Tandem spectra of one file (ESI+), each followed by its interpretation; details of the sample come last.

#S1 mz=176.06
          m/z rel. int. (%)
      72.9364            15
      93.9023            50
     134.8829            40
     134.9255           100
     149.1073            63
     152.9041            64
Reads as inorganic or metal-containing ion. A better scan would help confirm this. Confidence 0.78. Eluted at 10.3 min.

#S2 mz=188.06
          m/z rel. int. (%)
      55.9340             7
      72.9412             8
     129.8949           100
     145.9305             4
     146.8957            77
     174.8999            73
Reads as inorganic or metal-containing ion. Confidence 0.80. Eluted at 10.3 min.

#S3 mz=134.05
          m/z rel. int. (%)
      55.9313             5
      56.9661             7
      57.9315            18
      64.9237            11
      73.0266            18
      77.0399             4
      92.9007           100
Reads as inorganic or metal-containing ion. A better scan would help confirm this. Confidence 0.78. Eluted at 10.3 min.

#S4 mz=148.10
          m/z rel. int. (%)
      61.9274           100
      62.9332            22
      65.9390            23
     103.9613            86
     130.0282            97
Reads as inorganic or metal-containing ion. A better scan would help confirm this. Confidence 0.78. Eluted at 10.3 min.

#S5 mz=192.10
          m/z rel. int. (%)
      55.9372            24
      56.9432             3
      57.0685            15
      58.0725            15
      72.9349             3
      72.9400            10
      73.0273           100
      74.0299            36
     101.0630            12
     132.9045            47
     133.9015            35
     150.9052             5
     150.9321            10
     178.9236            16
Reads as inorganic or metal-containing ion. A better scan would help confirm this. Confidence 0.78. Eluted at 10.3 min.

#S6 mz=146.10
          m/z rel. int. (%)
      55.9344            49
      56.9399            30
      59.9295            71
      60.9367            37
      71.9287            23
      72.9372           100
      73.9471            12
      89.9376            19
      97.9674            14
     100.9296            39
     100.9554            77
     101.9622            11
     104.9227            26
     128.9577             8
Reads as inorganic or metal-containing ion. Confidence 0.80. Eluted at 10.3 min.

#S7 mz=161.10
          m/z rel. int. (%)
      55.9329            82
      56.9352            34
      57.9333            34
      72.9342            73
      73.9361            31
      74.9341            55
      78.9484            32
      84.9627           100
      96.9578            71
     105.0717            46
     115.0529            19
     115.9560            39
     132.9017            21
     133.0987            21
Reads as inorganic or metal-containing ion. A better scan would help confirm this. Confidence 0.78. Eluted at 10.3 min.

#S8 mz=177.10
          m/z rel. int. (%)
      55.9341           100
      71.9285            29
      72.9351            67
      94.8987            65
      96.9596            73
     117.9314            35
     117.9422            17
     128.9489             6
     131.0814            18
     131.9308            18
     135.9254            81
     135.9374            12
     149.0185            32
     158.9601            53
Reads as inorganic or metal-containing ion. A better scan would help confirm this. Confidence 0.78. Eluted at 10.3 min.

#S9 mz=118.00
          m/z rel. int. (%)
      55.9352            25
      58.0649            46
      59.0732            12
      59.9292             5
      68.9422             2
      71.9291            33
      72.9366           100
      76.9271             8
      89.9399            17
Reads as inorganic or metal-containing ion. Confidence 0.80. Eluted at 10.3 min.

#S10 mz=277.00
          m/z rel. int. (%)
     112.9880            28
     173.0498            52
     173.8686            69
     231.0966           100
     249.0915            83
Reads as inorganic or metal-containing ion. A better scan would help confirm this. Confidence 0.78. Eluted at 10.3 min.

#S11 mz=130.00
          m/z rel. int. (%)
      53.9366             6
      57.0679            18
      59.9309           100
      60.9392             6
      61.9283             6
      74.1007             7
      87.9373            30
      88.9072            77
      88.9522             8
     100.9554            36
Reads as inorganic or metal-containing ion. Confidence 0.80. Eluted at 10.3 min.

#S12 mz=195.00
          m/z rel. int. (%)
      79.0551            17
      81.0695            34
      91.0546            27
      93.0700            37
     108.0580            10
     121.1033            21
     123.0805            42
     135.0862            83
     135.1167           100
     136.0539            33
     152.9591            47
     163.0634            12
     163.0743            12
Not annotated. Eluted at 10.3 min.

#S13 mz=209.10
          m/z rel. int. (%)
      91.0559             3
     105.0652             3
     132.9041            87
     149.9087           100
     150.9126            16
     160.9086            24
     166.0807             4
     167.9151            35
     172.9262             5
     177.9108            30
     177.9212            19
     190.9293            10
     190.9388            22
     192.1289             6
Reads as inorganic or metal-containing ion. Confidence 0.80. Eluted at 10.3 min.

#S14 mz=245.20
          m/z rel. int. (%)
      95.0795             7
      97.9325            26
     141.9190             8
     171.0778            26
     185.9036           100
Reads as inorganic or metal-containing ion. A better scan would help confirm this. Confidence 0.78. Eluted at 10.3 min.

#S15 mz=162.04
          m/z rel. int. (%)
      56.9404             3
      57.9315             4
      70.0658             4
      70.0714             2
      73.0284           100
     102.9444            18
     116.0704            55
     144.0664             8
Not annotated. Eluted at 10.3 min.

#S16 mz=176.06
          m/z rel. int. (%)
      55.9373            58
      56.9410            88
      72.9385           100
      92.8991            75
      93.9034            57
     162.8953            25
Reads as inorganic or metal-containing ion. Confidence 0.80. Eluted at 10.3 min.

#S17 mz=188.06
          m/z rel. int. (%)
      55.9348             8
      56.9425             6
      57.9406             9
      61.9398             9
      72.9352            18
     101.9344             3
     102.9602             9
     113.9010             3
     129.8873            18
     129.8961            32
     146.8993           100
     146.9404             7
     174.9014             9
Reads as inorganic or metal-containing ion. Confidence 0.80. Eluted at 10.3 min.

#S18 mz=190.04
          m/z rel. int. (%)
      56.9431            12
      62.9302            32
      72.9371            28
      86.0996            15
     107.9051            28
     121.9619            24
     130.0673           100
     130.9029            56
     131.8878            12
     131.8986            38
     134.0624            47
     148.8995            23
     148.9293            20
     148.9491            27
Reads as inorganic or metal-containing ion. A better scan would help confirm this. Confidence 0.78. Eluted at 10.3 min.

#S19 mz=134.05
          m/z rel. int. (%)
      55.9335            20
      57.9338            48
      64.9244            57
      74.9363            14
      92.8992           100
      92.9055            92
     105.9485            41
Reads as inorganic or metal-containing ion. A better scan would help confirm this. Confidence 0.78. Eluted at 10.3 min.

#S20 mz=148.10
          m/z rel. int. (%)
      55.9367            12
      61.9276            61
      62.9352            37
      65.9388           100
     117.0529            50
Reads as inorganic or metal-containing ion. A better scan would help confirm this. Confidence 0.78. Eluted at 10.3 min.

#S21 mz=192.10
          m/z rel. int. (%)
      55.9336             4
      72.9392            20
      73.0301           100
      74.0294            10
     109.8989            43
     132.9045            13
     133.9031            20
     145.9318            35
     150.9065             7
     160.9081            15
Reads as inorganic or metal-containing ion. A better scan would help confirm this. Confidence 0.78. Eluted at 10.3 min.

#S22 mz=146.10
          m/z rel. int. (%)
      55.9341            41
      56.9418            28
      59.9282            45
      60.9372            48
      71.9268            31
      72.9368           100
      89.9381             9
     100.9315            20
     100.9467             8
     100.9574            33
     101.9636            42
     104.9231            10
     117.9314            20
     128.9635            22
Reads as inorganic or metal-containing ion. Confidence 0.80. Eluted at 10.3 min.

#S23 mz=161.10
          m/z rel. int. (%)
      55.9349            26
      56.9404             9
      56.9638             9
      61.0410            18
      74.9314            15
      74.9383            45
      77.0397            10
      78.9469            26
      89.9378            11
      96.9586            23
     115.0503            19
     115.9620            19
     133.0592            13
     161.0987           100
Reads as inorganic or metal-containing ion. A better scan would help confirm this. Confidence 0.78. Eluted at 10.3 min.

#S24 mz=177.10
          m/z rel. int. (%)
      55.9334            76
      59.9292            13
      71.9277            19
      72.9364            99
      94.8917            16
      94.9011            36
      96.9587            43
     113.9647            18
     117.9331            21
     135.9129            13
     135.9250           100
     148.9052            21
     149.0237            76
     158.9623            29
Reads as inorganic or metal-containing ion. A better scan would help confirm this. Confidence 0.78. Eluted at 10.3 min.

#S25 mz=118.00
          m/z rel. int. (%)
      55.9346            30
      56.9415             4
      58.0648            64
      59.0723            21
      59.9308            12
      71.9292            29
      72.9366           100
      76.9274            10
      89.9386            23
Reads as inorganic or metal-containing ion. Confidence 0.80. Eluted at 10.3 min.

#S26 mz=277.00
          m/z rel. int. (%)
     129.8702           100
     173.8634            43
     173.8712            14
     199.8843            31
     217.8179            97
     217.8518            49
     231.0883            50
Reads as inorganic or metal-containing ion. Confidence 0.80. Eluted at 10.3 min.

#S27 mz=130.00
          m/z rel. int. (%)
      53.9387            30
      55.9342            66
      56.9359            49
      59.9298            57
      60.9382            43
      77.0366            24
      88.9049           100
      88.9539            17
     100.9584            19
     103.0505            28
Reads as inorganic or metal-containing ion. Confidence 0.80. Eluted at 10.3 min.

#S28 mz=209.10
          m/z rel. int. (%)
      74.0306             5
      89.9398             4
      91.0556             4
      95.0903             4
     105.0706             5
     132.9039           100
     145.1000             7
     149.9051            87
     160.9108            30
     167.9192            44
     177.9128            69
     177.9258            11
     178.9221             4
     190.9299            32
Reads as inorganic or metal-containing ion. Confidence 0.80. Eluted at 10.3 min.

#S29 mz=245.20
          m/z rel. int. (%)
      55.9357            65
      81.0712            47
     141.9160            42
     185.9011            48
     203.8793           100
Reads as inorganic or metal-containing ion. A better scan would help confirm this. Confidence 0.78. Eluted at 10.3 min.

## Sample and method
Sample origin: Mus musculus
Instrument: ABI Sciex 5600 TripleTOF
Sample: treatment: PCB126; genotype: wild type; material: serum
Dataset: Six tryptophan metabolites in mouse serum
